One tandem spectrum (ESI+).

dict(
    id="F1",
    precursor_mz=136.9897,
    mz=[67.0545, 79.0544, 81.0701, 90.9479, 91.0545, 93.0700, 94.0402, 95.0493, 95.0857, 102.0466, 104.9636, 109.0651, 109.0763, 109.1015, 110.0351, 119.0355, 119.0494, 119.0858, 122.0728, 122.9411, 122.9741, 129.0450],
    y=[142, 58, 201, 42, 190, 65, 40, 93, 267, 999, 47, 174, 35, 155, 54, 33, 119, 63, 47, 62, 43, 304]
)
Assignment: Reads as iron adduct ion (FeC2H9O3+). A better scan would help confirm this. Confidence 0.95. RT = 764 s

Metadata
MS platform: Q Exactive HF
Study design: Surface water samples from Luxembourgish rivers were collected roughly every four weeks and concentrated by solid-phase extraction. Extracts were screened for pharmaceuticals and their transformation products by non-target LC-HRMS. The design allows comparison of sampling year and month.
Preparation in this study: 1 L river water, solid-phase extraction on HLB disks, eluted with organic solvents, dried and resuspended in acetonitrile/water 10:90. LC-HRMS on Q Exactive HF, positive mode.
Setting: river, Luxembourg monitoring
Extract: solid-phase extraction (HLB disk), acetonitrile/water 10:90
Method: LC-HRMS Q Exactive HF, positive mode
Material: river surface water
Title: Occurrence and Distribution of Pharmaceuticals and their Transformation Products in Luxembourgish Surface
